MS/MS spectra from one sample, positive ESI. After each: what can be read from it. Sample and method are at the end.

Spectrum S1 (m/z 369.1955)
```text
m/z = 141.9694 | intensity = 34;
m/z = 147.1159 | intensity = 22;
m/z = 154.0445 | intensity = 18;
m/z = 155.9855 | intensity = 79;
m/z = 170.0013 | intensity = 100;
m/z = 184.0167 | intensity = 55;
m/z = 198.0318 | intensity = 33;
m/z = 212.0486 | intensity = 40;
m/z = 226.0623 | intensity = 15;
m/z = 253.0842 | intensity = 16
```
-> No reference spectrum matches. No formula scored well.

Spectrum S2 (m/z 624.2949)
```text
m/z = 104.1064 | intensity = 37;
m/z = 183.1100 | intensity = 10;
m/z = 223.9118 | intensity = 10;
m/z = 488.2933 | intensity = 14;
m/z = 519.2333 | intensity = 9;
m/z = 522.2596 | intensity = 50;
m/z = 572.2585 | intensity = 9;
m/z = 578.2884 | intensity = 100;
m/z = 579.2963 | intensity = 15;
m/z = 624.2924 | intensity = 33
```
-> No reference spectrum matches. No formula scored well. Losses from the precursor: CH2O2 to 578.2884. Fragments with one fitting formula: 104.1064 C5H14NO+. Possible markers: 104.1064 (choline).

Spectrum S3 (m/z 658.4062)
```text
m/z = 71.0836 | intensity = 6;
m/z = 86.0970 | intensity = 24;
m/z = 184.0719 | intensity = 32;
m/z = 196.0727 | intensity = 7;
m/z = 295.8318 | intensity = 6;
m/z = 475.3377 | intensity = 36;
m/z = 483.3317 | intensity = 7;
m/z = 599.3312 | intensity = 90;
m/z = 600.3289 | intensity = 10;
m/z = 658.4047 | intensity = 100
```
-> Likely the lipid PC 26:3;O2 (C34H62NO10P, [M+H-H2O]+). Confidence 0.74.
Fragment ions: 86.0970 C5H12N+; 184.0719 C5H15NO4P+; 196.0727 C6H15NO4P+; 475.3377 C29H47O5+; 599.3312 C31H52O9P+ (C3H9N lost); 600.3289 C30H51NO9P+ (C4H10 lost); 658.4047 C34H61NO9P+ precursor

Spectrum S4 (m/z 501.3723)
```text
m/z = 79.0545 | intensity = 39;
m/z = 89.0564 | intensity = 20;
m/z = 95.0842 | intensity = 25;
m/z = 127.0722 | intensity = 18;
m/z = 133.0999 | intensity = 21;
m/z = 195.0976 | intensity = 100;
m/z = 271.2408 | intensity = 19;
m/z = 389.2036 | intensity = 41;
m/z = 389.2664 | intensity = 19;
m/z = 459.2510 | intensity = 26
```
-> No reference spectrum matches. No formula scored well. Fragments with one fitting formula: 79.0545 C6H7+.

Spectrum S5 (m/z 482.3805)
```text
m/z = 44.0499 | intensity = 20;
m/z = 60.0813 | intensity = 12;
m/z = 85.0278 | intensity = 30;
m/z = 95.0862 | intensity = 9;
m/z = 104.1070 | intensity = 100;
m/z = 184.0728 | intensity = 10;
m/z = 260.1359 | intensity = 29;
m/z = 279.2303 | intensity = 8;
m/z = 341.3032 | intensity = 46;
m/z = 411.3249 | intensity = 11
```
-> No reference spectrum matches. No formula scored well. Fragments with one fitting formula: 104.1070 C5H14NO+, 95.0862 C7H11+, 85.0278 C4H5O2+, 60.0813 C3H10N+, 44.0499 C2H6N+. Possible markers: 104.1070 (choline), 85.0278 (the acylcarnitine marker).

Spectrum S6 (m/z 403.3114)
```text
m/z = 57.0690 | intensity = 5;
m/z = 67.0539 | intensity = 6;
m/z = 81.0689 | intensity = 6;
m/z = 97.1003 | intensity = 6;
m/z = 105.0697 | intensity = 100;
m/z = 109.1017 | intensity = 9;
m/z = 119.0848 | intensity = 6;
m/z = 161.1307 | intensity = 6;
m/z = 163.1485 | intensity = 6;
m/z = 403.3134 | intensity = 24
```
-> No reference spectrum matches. Tentative formulas, best first: C28H39N2+, score 0.35. Fragments with one fitting formula: 163.1485 C12H19+, 119.0848 C9H11+, 109.1017 C8H13+, 105.0697 C8H9+, 97.1003 C7H13+, 67.0539 C5H7+, 57.0690 C4H9+.

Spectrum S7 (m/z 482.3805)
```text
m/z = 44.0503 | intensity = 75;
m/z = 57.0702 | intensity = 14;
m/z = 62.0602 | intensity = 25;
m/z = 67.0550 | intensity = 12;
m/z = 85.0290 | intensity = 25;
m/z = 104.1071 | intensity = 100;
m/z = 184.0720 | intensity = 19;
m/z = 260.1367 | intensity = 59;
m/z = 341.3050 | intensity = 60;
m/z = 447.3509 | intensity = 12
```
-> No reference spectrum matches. No formula scored well. Fragments with one fitting formula: 104.1071 C5H14NO+, 85.0290 C4H5O2+, 67.0550 C5H7+, 62.0602 C2H8NO+, 57.0702 C4H9+, 44.0503 C2H6N+. Possible markers: 104.1071 (choline).

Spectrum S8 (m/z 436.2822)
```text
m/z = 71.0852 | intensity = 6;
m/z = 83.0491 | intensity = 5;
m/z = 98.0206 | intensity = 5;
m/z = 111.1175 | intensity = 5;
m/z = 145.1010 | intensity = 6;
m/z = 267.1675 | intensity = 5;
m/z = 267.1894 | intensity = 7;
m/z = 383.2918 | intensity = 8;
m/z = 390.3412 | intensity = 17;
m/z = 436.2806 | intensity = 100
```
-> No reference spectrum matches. No formula scored well. Fragments with one fitting formula: 145.1010 C11H13+, 111.1175 C8H15+, 71.0852 C5H11+.

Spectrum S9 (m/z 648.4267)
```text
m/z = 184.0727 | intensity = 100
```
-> Best ion formula, uncertain: C33H63NO9P+.
Fragment ions: 184.0727 C5H15NO4P+

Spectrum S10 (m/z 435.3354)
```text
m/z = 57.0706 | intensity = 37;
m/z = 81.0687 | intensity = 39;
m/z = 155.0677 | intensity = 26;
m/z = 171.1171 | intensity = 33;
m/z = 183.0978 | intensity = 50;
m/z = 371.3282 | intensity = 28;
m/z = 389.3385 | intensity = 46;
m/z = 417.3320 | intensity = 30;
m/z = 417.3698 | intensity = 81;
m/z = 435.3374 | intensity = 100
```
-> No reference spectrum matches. No formula scored well. Fragments with one fitting formula: 171.1171 C13H15+, 57.0706 C4H9+.

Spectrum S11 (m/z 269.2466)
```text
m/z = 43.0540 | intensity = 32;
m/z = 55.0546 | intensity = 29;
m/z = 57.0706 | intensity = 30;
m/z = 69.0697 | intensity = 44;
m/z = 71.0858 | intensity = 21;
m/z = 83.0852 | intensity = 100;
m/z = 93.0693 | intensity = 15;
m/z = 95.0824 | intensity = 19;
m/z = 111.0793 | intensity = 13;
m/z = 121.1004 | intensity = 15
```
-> A weak lead: FA 17:1, C17H32O2, [M+H]+. This scan alone may not settle the call. Confidence 0.61.
Fragment ions: 43.0540 C3H7+; 55.0546 C4H7+; 57.0706 C4H9+; 69.0697 C5H9+; 71.0858 C5H11+; 83.0852 C6H11+; 93.0693 C7H9+; 111.0793 C7H11O+; 121.1004 C9H13+

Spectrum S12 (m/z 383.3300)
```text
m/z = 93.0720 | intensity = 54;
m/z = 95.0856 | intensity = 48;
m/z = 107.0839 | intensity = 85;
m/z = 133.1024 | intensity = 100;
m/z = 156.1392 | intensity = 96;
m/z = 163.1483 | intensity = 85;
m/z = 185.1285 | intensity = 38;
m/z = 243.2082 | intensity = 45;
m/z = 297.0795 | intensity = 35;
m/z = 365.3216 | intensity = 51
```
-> The ion is C27H43O+. This scan alone may not settle the call. Much of the strong signal is not assigned to this ion.

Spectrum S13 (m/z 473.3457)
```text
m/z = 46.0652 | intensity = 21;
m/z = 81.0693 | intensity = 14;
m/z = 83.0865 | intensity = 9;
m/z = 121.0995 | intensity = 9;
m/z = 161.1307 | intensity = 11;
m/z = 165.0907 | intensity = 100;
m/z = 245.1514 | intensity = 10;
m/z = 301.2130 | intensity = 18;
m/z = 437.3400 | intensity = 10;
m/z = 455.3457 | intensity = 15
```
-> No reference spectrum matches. No formula scored well. Fragments with one fitting formula: 83.0865 C6H11+, 81.0693 C6H9+, 46.0652 C2H8N+.

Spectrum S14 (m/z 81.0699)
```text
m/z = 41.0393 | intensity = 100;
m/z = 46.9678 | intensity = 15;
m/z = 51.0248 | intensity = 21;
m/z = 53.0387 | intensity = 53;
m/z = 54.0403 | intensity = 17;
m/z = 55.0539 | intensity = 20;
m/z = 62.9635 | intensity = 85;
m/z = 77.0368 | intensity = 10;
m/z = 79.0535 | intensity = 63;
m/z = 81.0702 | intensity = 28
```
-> Best ion formula, uncertain: C6H9+.

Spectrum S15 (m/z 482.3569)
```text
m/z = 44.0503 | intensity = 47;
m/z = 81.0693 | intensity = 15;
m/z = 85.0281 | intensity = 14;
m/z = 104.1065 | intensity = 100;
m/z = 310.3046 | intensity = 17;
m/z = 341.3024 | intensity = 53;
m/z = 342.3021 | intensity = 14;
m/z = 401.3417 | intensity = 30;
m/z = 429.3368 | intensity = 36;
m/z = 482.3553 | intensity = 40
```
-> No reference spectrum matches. No formula scored well. Fragments with one fitting formula: 104.1065 C5H14NO+, 85.0281 C4H5O2+, 81.0693 C6H9+, 44.0503 C2H6N+. Possible markers: 104.1065 (choline).

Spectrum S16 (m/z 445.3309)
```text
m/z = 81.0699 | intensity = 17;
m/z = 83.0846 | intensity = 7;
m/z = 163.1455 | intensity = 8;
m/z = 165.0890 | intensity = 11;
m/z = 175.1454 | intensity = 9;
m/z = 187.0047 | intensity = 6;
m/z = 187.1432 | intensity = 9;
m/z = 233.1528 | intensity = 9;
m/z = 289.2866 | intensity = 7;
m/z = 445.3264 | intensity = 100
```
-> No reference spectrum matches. No formula scored well. Fragments with one fitting formula: 83.0846 C6H11+, 81.0699 C6H9+.

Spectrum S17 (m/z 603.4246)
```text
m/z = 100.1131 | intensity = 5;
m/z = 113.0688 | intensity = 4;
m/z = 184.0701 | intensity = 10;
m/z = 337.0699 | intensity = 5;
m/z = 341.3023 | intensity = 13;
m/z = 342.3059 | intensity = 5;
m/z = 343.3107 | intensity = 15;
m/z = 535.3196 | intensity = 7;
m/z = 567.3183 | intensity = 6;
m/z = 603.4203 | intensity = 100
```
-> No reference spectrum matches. No formula scored well. Fragments with one fitting formula: 100.1131 C6H14N+.

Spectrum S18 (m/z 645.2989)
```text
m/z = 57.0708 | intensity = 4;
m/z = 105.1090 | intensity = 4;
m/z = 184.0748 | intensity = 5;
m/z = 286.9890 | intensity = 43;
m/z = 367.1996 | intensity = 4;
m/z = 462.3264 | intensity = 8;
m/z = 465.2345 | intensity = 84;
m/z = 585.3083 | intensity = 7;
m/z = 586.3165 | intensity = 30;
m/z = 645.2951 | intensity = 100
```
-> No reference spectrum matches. No formula scored well. Losses from the precursor: C6H12O6 to 465.2345. Fragments with one fitting formula: 57.0708 C4H9+.

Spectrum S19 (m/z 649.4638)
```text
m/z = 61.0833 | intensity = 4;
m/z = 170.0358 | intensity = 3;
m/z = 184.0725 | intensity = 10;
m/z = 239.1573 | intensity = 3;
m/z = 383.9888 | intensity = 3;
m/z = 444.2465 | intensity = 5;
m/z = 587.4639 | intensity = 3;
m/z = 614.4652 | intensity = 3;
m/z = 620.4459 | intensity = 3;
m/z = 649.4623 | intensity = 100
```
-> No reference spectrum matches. No formula scored well.

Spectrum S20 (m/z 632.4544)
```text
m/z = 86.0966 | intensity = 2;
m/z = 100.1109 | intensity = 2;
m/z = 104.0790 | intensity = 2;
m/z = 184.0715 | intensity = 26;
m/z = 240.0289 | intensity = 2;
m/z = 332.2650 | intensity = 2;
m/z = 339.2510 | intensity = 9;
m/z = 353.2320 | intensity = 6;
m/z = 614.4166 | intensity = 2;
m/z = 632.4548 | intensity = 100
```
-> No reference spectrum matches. No formula scored well. Fragments with one fitting formula: 100.1109 C6H14N+, 86.0966 C5H12N+.

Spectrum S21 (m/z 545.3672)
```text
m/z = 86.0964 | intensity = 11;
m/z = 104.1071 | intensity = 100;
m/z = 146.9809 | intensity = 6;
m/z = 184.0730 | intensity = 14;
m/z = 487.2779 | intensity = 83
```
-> Likely formula C26H55N2O6P ([M+Na]+, ion C26H55N2NaO6P+). Confidence 0.88.
Fragment ions: 86.0964 C5H12N+; 104.1071 C5H14NO+

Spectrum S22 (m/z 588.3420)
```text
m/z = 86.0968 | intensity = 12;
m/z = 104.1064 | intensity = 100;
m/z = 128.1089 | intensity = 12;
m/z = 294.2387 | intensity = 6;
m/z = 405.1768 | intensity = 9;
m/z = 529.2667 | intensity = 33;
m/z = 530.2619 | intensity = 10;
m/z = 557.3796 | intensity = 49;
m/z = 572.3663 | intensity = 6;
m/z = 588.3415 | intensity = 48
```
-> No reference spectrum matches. No formula scored well. Losses from the precursor: C3H9N to 529.2667. Fragments with one fitting formula: 104.1064 C5H14NO+, 86.0968 C5H12N+. Possible markers: 104.1064 (choline).

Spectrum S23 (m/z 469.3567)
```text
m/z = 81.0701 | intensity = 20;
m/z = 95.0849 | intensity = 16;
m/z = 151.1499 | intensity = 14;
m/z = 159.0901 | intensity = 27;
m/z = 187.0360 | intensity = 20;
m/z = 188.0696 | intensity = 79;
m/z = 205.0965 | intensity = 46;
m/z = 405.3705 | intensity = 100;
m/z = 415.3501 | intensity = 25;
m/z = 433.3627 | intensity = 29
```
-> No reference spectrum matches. No formula scored well. Fragments with one fitting formula: 95.0849 C7H11+, 81.0701 C6H9+.

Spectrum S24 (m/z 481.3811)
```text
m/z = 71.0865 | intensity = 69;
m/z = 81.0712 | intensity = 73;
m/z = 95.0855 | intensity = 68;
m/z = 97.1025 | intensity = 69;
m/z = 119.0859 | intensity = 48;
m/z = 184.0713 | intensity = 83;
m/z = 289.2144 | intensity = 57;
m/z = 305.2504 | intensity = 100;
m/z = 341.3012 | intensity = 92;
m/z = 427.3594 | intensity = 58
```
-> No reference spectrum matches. No formula scored well. Fragments with one fitting formula: 119.0859 C9H11+, 95.0855 C7H11+, 71.0865 C5H11+.

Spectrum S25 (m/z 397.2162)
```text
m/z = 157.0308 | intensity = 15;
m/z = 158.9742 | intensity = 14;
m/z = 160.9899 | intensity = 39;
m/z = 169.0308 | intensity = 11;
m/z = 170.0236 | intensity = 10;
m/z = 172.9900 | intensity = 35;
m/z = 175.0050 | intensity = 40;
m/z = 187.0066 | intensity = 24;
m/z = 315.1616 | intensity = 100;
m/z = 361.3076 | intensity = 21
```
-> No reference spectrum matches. Tentative formulas, best first: C20H33N2O4S+, score 0.19.

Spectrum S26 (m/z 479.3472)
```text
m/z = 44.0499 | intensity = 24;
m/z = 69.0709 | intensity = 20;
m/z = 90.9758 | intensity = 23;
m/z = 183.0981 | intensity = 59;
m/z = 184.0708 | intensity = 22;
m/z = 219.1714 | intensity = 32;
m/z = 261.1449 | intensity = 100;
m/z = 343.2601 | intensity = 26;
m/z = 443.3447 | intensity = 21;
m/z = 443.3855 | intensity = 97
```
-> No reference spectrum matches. No formula scored well. Fragments with one fitting formula: 69.0709 C5H9+, 44.0499 C2H6N+.

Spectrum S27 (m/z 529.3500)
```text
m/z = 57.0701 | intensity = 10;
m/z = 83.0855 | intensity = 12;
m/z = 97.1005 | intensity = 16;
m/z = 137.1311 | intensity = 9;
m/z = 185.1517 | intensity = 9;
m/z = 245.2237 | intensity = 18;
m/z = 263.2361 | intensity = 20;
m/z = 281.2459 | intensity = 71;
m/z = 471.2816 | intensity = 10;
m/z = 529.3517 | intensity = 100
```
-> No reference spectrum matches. Tentative formulas, best first: C27H49N2O8+, score 0.12. Fragments with one fitting formula: 97.1005 C7H13+, 83.0855 C6H11+, 57.0701 C4H9+.

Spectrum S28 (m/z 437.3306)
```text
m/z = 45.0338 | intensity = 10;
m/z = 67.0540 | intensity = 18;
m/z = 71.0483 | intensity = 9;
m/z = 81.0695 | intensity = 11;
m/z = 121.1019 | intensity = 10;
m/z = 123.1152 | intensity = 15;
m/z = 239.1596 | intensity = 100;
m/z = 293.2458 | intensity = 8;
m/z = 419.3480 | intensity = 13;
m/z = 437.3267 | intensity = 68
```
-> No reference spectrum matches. No formula scored well. Fragments with one fitting formula: 121.1019 C9H13+, 81.0695 C6H9+, 67.0540 C5H7+, 45.0338 C2H5O+.

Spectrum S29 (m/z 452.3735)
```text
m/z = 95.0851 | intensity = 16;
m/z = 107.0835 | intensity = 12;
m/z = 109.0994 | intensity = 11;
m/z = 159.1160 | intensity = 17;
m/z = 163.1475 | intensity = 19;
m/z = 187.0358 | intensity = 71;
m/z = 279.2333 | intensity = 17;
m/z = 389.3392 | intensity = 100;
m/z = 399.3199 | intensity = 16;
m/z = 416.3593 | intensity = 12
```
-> Best ion formula, uncertain: C27H50NO4+. Confidence 0.54.
Fragment ions: 95.0851 C7H11+; 159.1160 C12H15+; 163.1475 C12H19+; 279.2333 C18H31O2+; 389.3392 C26H45O2+ (CH5NO2 lost)

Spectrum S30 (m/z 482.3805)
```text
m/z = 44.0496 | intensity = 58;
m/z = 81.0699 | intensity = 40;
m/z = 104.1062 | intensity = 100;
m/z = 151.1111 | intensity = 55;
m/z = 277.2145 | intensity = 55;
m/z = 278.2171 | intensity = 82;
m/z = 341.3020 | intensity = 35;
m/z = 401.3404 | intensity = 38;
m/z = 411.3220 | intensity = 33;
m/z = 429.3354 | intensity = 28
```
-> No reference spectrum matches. No formula scored well. Fragments with one fitting formula: 104.1062 C5H14NO+, 81.0699 C6H9+, 44.0496 C2H6N+. Possible markers: 104.1062 (choline).

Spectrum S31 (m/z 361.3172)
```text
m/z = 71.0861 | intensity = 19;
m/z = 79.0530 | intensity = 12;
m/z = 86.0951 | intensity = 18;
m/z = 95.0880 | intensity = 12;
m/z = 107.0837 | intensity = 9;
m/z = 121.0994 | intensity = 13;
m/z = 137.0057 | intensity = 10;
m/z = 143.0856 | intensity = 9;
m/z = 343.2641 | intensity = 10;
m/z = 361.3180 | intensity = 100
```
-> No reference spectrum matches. No formula scored well. Fragments with one fitting formula: 143.0856 C11H11+, 86.0951 C5H12N+, 71.0861 C5H11+. Possible markers: 86.0951 (leucine or isoleucine immonium).

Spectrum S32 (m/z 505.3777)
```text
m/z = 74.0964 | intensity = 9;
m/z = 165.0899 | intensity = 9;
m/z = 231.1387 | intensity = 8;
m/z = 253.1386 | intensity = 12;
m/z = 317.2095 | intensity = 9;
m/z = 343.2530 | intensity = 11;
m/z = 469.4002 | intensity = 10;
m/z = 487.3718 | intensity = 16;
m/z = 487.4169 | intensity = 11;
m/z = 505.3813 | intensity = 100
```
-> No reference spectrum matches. No formula scored well. Losses from the precursor: HCl to 469.4002. Fragments with one fitting formula: 74.0964 C4H12N+.

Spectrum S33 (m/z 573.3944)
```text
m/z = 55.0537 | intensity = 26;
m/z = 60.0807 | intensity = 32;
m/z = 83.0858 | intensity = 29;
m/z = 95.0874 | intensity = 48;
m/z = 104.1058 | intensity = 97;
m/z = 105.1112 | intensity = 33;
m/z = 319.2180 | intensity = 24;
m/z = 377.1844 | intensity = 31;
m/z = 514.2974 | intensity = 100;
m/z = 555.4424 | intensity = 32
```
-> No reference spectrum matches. No formula scored well. Fragments with one fitting formula: 104.1058 C5H14NO+, 83.0858 C6H11+, 60.0807 C3H10N+, 55.0537 C4H7+. Possible markers: 104.1058 (choline).

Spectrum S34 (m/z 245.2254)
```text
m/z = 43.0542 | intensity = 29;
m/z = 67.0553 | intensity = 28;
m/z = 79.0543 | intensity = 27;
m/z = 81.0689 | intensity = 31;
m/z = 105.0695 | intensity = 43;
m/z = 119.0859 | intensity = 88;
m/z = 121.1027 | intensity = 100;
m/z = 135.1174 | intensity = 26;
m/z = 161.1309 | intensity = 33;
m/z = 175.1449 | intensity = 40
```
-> Best ion formula, uncertain: C18H29+. Confidence 0.85.
Fragment ions: 43.0542 C3H7+; 67.0553 C5H7+; 79.0543 C6H7+; 81.0689 C6H9+; 105.0695 C8H9+; 119.0859 C9H11+; 135.1174 C10H15+

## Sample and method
Source: Homo sapiens
MS platform: 6545 Q-TOF LC/MS
Data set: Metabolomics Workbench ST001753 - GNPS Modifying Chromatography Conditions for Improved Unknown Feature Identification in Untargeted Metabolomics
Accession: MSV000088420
